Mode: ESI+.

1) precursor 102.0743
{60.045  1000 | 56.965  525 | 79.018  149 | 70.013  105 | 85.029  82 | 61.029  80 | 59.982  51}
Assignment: Unknown. RT = 12.8 min

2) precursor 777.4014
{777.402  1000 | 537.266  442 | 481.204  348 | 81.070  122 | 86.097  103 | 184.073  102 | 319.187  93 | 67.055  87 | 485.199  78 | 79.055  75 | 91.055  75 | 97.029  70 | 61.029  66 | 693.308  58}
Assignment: Small ions: 97.029 C5H5O2+, 91.055 C7H7+, 86.097 C5H12N+, 81.070 C6H9+, 79.055 C6H7+, 67.055 C5H7+, 61.029 C2H5O2+. RT = 13.0 min

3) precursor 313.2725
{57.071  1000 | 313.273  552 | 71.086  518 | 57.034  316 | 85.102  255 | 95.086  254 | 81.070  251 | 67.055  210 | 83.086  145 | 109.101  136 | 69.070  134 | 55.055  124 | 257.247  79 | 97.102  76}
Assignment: Likely the lipid MG 16:0 (C19H38O4, [M+H-H2O]+). (p = 0.84). RT = 13.0 min.
Peak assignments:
- 313.273 = precursor
- 109.101 = C8H13+
- 97.102 = C7H13+
- 95.086 = C7H11+
- 85.102 = C6H13+
- 83.086 = C6H11+
- 81.070 = C6H9+
- 71.086 = C5H11+
- 69.070 = C5H9+
- 67.055 = C5H7+
- 57.071 = C4H9+
- 57.034 = C3H5O+
- 55.055 = C4H7+

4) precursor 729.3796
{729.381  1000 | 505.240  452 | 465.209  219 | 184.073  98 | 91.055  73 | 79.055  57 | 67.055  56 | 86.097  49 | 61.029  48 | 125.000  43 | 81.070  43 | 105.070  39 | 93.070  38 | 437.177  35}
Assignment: Small ions: 105.070 C8H9+, 93.070 C7H9+, 91.055 C7H7+, 86.097 C5H12N+, 81.070 C6H9+, 79.055 C6H7+, 67.055 C5H7+, 61.029 C2H5O2+. Formula candidates: C35H57N2O14+ (score 0.14, explains 96%). RT = 13.0 min

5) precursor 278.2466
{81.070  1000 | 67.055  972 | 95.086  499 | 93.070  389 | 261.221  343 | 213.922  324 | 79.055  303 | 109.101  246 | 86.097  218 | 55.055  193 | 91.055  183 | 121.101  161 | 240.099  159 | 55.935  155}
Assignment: A weak lead: FA 18:3 amide, C18H31NO, [M+H]+. (p = 0.52). RT = 13.0 min.
Peak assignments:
- 261.221 = C18H29O+ loss of NH3
- 121.101 = C9H13+
- 109.101 = C8H13+
- 95.086 = C7H11+
- 93.070 = C7H9+
- 91.055 = C7H7+
- 86.097 = C5H12N+
- 81.070 = C6H9+
- 79.055 = C6H7+
- 67.055 = C5H7+
- 55.055 = C4H7+

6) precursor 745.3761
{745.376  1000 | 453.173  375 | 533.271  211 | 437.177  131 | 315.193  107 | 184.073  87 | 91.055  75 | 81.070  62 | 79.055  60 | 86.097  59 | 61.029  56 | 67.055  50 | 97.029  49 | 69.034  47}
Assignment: Small ions: 97.029 C5H5O2+, 91.055 C7H7+, 86.097 C5H12N+, 81.070 C6H9+, 79.055 C6H7+, 69.034 C4H5O+, 67.055 C5H7+, 61.029 C2H5O2+. RT = 13.1 min

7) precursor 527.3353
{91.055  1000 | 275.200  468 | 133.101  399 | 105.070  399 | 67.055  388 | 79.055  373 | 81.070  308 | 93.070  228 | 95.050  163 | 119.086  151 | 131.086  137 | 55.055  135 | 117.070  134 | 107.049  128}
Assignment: Best ion formula, uncertain: C32H47O6+. (p = 0.59). RT = 13.1 min.
Peak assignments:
- 275.200 = C18H27O2+
- 133.101 = C10H13+
- 131.086 = C10H11+
- 119.086 = C9H11+
- 117.070 = C9H9+
- 107.049 = C7H7O+
- 105.070 = C8H9+
- 95.050 = C6H7O+
- 93.070 = C7H9+
- 91.055 = C7H7+
- 81.070 = C6H9+
- 79.055 = C6H7+
- 67.055 = C5H7+
- 55.055 = C4H7+

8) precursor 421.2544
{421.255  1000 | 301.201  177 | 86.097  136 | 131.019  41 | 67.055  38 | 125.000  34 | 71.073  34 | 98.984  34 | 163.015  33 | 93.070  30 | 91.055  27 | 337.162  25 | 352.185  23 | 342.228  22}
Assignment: Small ions: 93.070 C7H9+, 91.055 C7H7+, 86.097 C5H12N+, 67.055 C5H7+. RT = 13.1 min

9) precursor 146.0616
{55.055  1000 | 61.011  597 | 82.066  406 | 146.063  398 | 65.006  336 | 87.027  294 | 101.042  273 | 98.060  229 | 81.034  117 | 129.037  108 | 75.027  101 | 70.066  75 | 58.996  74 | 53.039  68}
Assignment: C6H12NOS+; most likely C6H11NOS as [M+H]+. No structure assigned. (p = 0.85). RT = 13.2 min.
Peak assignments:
- 146.063 = precursor
- 129.037 = C6H9OS+ loss of NH3
- 101.042 = C5H9S+ loss of CH3NO
- 98.060 = C5H8NO+ loss of CH4S
- 87.027 = C4H7S+ loss of C2H5NO
- 82.066 = C5H8N+ loss of CH4OS
- 81.034 = C5H5O+ loss of CH7NS
- 75.027 = C3H7S+ loss of C3H5NO
- 70.066 = C4H8N+ loss of C2H4OS
- 65.006 = CH5OS+ loss of C5H7N
- 61.011 = C2H5S+ loss of C4H7NO
- 58.996 = C2H3S+ loss of C4H9NO
- 55.055 = C4H7+ loss of C2H5NOS
- 53.039 = C4H5+ loss of C2H7NOS

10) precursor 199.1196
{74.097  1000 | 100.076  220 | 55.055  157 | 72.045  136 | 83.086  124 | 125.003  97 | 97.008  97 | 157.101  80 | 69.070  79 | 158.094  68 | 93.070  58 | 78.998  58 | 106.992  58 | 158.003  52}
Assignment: Small ions: 100.076 C5H10NO+, 93.070 C7H9+, 83.086 C6H11+, 74.097 C4H12N+, 72.045 C3H6NO+, 69.070 C5H9+, 55.055 C4H7+. Formula candidates: C6H20N2O3P+ (score 0.11, explains 65%). RT = 13.2 min

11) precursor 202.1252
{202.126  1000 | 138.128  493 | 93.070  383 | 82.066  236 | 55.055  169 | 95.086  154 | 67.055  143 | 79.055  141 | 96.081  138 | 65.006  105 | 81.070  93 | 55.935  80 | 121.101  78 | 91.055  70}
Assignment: [M+H]+ of C10H19NOS; best candidate, uncertain: 9-methanesulfinylnonanenitrile, C[S+]([O-])CCCCCCCCC#N. (p = 0.64). RT = 13.2 min.
Structure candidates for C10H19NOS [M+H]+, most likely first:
- 0.64 9-methanesulfinylnonanenitrile, C[S+]([O-])CCCCCCCCC#N
- 0.36 other
Peak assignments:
- 202.126 = precursor
- 138.128 = C9H16N+ loss of CH4OS
- 121.101 = C9H13+ loss of CH7NOS
- 96.081 = C6H10N+
- 95.086 = C7H11+
- 93.070 = C7H9+
- 91.055 = C7H7+
- 82.066 = C5H8N+
- 81.070 = C6H9+
- 79.055 = C6H7+
- 67.055 = C5H7+
- 65.006 = CH5OS+
- 55.055 = C4H7+

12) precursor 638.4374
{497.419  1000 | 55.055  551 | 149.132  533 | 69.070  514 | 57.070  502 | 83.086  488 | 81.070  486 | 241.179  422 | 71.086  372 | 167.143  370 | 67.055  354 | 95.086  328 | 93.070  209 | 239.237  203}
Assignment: The ion is C32H65NO9P+. Likely class: Glycerophospholipids. (p = 0.99). RT = 13.3 min.
Peak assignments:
- 239.237 = C16H31O+
- 167.143 = C11H19O+
- 149.132 = C11H17+
- 95.086 = C7H11+
- 93.070 = C7H9+
- 83.086 = C6H11+
- 81.070 = C6H9+
- 71.086 = C5H11+
- 69.070 = C5H9+
- 67.055 = C5H7+
- 57.070 = C4H9+
- 55.055 = C4H7+

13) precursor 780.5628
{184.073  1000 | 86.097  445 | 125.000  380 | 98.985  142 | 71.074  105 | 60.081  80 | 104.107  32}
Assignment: Small ions: 86.097 C5H12N+, 60.081 C3H10N+. RT = 13.3 min

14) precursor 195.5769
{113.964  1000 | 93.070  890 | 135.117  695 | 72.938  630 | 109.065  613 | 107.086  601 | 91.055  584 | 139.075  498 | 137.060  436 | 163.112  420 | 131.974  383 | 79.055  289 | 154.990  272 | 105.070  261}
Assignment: No confident match or formula. RT = 13.4 min

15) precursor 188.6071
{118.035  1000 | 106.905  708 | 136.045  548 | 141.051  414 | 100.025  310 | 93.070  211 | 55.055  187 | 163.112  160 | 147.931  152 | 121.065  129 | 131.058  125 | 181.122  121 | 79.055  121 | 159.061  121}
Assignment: No annotation. RT = 13.4 min

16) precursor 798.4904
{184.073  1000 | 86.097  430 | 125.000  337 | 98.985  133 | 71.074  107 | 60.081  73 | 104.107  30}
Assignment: Best ion formula, uncertain: C42H73NO11P+. (p = 0.76). RT = 13.4 min.
Peak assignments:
- 184.073 = C5H15NO4P+
- 125.000 = C2H6O4P+
- 98.985 = H4O4P+
- 86.097 = C5H12N+
- 60.081 = C3H10N+

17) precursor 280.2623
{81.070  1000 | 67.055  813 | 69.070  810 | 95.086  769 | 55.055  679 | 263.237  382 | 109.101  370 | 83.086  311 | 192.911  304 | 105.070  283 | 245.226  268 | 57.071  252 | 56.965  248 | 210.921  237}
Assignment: A weak lead: FA 18:2 amide, C18H33NO, [M+H]+. (p = 0.64). RT = 13.5 min.
Peak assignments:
- 263.237 = C18H31O+ loss of NH3
- 109.101 = C8H13+
- 105.070 = C8H9+
- 95.086 = C7H11+
- 83.086 = C6H11+
- 81.070 = C6H9+
- 69.070 = C5H9+
- 67.055 = C5H7+
- 57.071 = C4H9+
- 55.055 = C4H7+

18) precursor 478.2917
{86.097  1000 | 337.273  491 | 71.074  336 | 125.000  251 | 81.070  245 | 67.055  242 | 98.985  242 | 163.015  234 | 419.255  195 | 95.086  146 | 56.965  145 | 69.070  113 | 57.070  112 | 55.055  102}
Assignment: Best ion formula, uncertain: C23H45NO7P+. (p = 0.77). RT = 13.5 min.
Peak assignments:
- 163.015 = C5H8O4P+
- 125.000 = C2H6O4P+
- 98.985 = H4O4P+
- 95.086 = C7H11+
- 86.097 = C5H12N+
- 81.070 = C6H9+
- 69.070 = C5H9+
- 67.055 = C5H7+
- 57.070 = C4H9+
- 55.055 = C4H7+

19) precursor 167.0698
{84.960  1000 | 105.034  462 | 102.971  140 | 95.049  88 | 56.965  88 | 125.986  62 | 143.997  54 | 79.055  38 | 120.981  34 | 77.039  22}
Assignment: The ion is C9H11O3+. Much of the strong signal is not assigned to this ion. RT = 13.5 min

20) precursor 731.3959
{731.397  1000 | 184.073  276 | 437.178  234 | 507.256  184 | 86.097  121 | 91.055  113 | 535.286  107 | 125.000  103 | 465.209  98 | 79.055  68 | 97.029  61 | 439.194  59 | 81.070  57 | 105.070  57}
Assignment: Small ions: 105.070 C8H9+, 97.029 C5H5O2+, 91.055 C7H7+, 86.097 C5H12N+, 81.070 C6H9+, 79.055 C6H7+. RT = 13.5 min

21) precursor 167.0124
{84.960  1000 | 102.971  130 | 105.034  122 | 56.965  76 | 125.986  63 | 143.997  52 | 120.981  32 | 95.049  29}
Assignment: Reads as inorganic or metal-containing ion. (p = 0.80). RT = 13.5 min

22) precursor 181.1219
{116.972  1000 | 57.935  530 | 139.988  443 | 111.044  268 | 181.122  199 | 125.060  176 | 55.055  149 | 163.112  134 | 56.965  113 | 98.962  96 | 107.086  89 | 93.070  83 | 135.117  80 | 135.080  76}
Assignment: C11H17O2+; most likely C11H16O2 as [M+H]+. No structure assigned. Much of the strong signal is not assigned to this ion. RT = 13.6 min

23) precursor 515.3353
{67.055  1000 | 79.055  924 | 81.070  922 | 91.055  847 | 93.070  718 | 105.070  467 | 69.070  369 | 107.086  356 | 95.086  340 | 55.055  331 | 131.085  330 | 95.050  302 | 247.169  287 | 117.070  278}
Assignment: Best ion formula, uncertain: C31H47O6+. (p = 0.77). RT = 13.6 min.
Peak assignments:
- 247.169 = C16H23O2+
- 131.085 = C10H11+
- 117.070 = C9H9+
- 107.086 = C8H11+
- 105.070 = C8H9+
- 95.086 = C7H11+
- 95.050 = C6H7O+
- 93.070 = C7H9+
- 91.055 = C7H7+
- 81.070 = C6H9+
- 79.055 = C6H7+
- 69.070 = C5H9+
- 67.055 = C5H7+
- 55.055 = C4H7+

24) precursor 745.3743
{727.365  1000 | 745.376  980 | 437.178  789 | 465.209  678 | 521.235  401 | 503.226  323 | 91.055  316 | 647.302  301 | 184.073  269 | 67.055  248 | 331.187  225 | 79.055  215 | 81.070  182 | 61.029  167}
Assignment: Mass differences fit H2O to 727.365. Formula candidates: C42H51F2N4O6+ (score 0.76, explains 100%); C35H57N2O15+ (score 0.14, explains 100%). If right, neutral C42H50F2N4O6, [M+H]+. Assuming C42H51F2N4O6+: peaks explained: 727.365 C42H49F2N4O5+, 647.302 C39H40FN4O4+, 91.055 C7H7+, 81.070 C6H9+, 67.055 C5H7+, 61.029 C2H5O2+. RT = 13.6 min

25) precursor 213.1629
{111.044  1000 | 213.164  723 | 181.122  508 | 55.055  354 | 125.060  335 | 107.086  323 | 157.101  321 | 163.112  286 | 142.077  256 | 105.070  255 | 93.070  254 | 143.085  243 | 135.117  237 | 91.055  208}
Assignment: Best ion formula, uncertain: C16H21+. The call may need more than this one scan. (p = 0.82). RT = 13.6 min.
Peak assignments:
- 213.164 = precursor
- 157.101 = C12H13+ loss of C4H8
- 143.085 = C11H11+ loss of C5H10
- 142.077 = C11H10+•
- 135.117 = C10H15+ loss of C6H6
- 107.086 = C8H11+
- 105.070 = C8H9+
- 93.070 = C7H9+
- 91.055 = C7H7+
- 55.055 = C4H7+

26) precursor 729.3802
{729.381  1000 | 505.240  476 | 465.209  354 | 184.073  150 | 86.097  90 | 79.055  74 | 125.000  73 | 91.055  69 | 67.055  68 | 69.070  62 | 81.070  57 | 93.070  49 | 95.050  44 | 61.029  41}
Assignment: Small ions: 95.050 C6H7O+, 93.070 C7H9+, 91.055 C7H7+, 86.097 C5H12N+, 81.070 C6H9+, 79.055 C6H7+, 69.070 C5H9+, 67.055 C5H7+, 61.029 C2H5O2+. RT = 13.7 min

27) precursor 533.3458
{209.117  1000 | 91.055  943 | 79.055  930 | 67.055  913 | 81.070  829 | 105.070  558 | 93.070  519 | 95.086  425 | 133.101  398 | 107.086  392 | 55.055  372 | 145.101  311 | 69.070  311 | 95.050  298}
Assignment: Best ion formula, uncertain: C31H49O7+. (p = 0.81). RT = 13.7 min.
Peak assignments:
- 209.117 = C12H17O3+
- 145.101 = C11H13+
- 133.101 = C10H13+
- 107.086 = C8H11+
- 105.070 = C8H9+
- 95.086 = C7H11+
- 95.050 = C6H7O+
- 93.070 = C7H9+
- 91.055 = C7H7+
- 81.070 = C6H9+
- 79.055 = C6H7+
- 69.070 = C5H9+
- 67.055 = C5H7+
- 55.055 = C4H7+

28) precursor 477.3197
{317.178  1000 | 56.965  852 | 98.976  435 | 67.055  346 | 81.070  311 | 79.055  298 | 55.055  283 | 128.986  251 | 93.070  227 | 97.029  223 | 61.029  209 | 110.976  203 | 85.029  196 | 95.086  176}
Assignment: Small ions: 97.029 C5H5O2+, 95.086 C7H11+, 93.070 C7H9+, 85.029 C4H5O2+, 81.070 C6H9+, 79.055 C6H7+, 67.055 C5H7+, 61.029 C2H5O2+, 55.055 C4H7+. RT = 13.7 min

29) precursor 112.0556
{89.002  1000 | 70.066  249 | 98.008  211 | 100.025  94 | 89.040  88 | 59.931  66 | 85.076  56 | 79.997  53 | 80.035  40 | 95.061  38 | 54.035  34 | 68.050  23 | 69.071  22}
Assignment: Unknown. RT = 13.8 min

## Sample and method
Source: Arabidopsis thaliana
Mass spectrometer: Q Exactive
Extract: methanol-water (1:1)
Genotype: sulfotransferase 2a mutant
Material: leaves
Treatment: wounding
Time: 0 h after wounding
Method: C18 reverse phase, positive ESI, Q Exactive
Setting: far-red enriched light
Title: Athaliana WT mutant 0-6h positive mode
MassIVE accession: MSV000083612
